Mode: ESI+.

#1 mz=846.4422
above 50% of base peak: 415.2112 [C24H31O6+]	807.9991
20-50%: 432.2437 [C17H38NO11+]
5-20%: 99.0443 [C5H7O2+]	119.0864 [C9H11+]	129.0564	203.1155	209.0985	217.1152	277.2130	281.1340 [C22H17+]	289.1943 [C22H25+]	301.1846	309.1654 [C24H21+]	311.1273 [C19H19O4+]	335.2279	416.2115 [C16H34NO11+]	417.2219 [C31H29O+]	429.2623 [C26H37O5+]	433.2390	435.2611	435.3014 [C33H39+]	437.1990 [C19H33O11+]	452.9255	464.2662 [C25H38NO7+]	471.9564	485.2560	489.2976 [C32H41O4+]	519.3499	553.9989	563.9617	583.9618	675.9990	778.4769	809.0054	844.4509
ID: Ion C48H64NO12+, likely [2M+NH4]+ of C24H30O6; structure open. Another ion of the same compound would help confirm this. (p = 0.80). Retention time: 315 s.

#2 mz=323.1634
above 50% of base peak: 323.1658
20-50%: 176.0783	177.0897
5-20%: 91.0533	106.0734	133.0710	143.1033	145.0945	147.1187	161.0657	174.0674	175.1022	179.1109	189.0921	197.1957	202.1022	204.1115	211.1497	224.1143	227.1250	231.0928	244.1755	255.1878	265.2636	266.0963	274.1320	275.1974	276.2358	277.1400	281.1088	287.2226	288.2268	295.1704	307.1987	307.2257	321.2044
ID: Best ion formula, uncertain: C16H28NaO3S+. Another ion of the same compound would help confirm this. Much of the strong signal is not assigned to this ion. Retention time: 318 s.

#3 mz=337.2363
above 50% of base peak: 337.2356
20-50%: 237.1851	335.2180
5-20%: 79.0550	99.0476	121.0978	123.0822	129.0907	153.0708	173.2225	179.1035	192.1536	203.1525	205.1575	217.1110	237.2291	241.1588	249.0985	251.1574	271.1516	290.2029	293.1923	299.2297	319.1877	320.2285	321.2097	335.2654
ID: Best ion formula, uncertain: C20H33O4+. Retention time: 314 s.

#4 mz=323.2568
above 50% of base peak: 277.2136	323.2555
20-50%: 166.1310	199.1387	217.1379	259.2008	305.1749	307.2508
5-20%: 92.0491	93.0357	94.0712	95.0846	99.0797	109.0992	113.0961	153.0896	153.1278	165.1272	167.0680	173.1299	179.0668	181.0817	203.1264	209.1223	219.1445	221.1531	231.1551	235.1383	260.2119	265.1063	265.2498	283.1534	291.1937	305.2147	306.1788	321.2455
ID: Best ion formula, uncertain: C20H35O3+. Much of the strong signal is not assigned to this ion. Retention time: 309 s.

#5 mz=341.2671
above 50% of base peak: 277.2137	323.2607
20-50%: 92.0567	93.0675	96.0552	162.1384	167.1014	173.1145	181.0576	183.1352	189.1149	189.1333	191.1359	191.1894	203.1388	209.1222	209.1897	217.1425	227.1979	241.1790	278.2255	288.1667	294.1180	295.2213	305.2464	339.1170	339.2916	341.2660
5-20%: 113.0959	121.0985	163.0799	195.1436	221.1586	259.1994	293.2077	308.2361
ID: Best ion formula, uncertain: C20H37O4+. Much of the strong signal is not assigned to this ion. Retention time: 311 s.

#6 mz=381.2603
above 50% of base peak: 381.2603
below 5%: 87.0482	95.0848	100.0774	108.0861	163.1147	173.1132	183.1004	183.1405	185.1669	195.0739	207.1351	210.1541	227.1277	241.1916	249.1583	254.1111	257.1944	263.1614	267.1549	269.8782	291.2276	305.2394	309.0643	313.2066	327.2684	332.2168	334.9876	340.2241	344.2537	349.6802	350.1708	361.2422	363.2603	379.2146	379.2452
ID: Best ion formula, uncertain: C22H37O5+. This scan alone may not settle the call. Retention time: 309 s.

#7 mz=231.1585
above 50% of base peak: 203.1279 [C10H19O4+ loss of C2H4]	217.1427 [C11H21O4+ loss of CH2]
5-20%: 97.1015 [C7H13+ loss of C5H10O4]	125.0961 [C8H13O+ loss of C4H10O3]	153.0935	204.1331	218.1468	231.1585 [precursor]
below 5%: 107.0864	135.0813	157.1215	199.1330	200.1383
ID: [M+H]+ of C12H22O4; best candidate, uncertain: 9-O-ethyl 1-O-methyl nonanedioate, CCOC(=O)CCCCCCCC(=O)OC. Likely class: Fatty Acyls. (p = 0.64). Retention time: 317 s.
Possible structures for C12H22O4 [M+H]+ (probability): 9-O-ethyl 1-O-methyl nonanedioate, CCOC(=O)CCCCCCCC(=O)OC (64%); none of these (36%)

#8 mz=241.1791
above 50% of base peak: 195.1384 [C12H19O2+ loss of C2H6O]
20-50%: 149.1306	177.1238	196.1445	213.1493 [C12H21O3+ loss of C2H4]
5-20%: 79.0579	81.0693 [C6H9+ loss of C8H16O3]	81.0875	85.0620	97.0672	99.0800 [C6H11O+ loss of C8H14O2]	101.0635	145.1019 [C11H13+ loss of C3H12O3]	150.1315	151.1161	159.1177 [C12H15+ loss of C2H10O3]	163.1150	165.1206	176.1120	209.1159	213.0223	214.1454	214.1647	223.1725
below 5%: 111.1513	159.1401	205.1599
ID: Ion C14H25O3+, likely [M+H]+ of C14H24O3; structure open. (p = 0.77). Retention time: 309 s.

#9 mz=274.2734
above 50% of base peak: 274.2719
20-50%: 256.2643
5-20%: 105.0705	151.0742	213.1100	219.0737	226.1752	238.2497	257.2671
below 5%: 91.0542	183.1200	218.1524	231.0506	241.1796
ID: Ion C16H36NO2+, likely [M+H]+ of C16H35NO2; structure open. Retention time: 308 s.

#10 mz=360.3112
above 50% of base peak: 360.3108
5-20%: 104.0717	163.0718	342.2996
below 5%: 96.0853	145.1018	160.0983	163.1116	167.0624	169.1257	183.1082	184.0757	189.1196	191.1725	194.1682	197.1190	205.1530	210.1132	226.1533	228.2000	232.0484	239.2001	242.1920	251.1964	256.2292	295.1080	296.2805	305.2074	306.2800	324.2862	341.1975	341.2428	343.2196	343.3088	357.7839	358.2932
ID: Best ion formula, uncertain: C20H42NO4+. This scan alone may not settle the call. Retention time: 311 s.

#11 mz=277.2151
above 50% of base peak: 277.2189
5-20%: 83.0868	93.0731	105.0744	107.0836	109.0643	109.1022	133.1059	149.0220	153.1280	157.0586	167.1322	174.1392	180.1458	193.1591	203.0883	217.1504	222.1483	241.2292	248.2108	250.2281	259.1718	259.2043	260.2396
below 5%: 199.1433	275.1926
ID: Losses from the precursor: H2O to 259.2043. Low-mass fragments fit 153.1280 C10H17O+, 109.1022 C8H13+. No confident formula. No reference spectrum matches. Retention time: 317 s.

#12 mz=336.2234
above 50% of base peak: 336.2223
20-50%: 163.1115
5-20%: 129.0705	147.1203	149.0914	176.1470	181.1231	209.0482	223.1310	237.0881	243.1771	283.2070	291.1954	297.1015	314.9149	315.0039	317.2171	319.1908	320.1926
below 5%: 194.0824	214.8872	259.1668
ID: Best ion formula, uncertain: C20H31O4+. What was isolated is the M+1 isotope of that ion. Retention time: 308 s.

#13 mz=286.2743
above 50% of base peak: 268.2628 [C17H34NO+ loss of H2O]
5-20%: 95.0863 [C7H11+ loss of C10H25NO2]	238.2486	239.2630	269.2668	286.2705 [precursor]
below 5%: 93.0756	121.1002	125.1319	127.0757	167.1065	172.1181	179.0694	189.0933	194.1279	197.1894	200.1490	209.1499	211.1615	225.1164	227.1691	231.2065	235.2061	240.2293	240.2723	244.1529	247.0919	250.2424	253.1727	267.1382	267.1936
ID: Ion C17H36NO2+, likely [M+H]+ of C17H35NO2; structure open. This scan alone may not settle the call. (p = 0.71). Retention time: 318 s.

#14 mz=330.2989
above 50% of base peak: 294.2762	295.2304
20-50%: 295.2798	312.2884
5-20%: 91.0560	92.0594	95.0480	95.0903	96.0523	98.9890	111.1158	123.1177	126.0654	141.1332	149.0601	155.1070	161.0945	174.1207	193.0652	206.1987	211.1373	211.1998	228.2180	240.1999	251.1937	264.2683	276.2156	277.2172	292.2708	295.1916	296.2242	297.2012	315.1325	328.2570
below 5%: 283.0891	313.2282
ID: Composition C19H40NO3+; not identified further. Retention time: 307 s.

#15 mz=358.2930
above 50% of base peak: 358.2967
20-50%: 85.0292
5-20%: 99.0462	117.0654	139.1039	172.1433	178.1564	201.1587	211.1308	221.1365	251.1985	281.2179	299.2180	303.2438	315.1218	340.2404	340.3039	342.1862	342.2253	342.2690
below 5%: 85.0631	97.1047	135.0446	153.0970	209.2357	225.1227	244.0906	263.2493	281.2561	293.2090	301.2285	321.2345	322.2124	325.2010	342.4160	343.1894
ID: Best ion formula, uncertain: C20H40NO4+. This scan alone may not settle the call. Retention time: 315 s.

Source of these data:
Organism or sample type: Homo sapiens
Instrument: maXis
Preparation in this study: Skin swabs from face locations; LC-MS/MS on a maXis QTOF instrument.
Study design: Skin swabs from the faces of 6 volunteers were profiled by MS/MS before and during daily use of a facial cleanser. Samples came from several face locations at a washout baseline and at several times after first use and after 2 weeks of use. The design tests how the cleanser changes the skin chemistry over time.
This injection: time: day 1, 4 hours after first use; material: facial skin swab; treatment: Colgate facial cleanser
Data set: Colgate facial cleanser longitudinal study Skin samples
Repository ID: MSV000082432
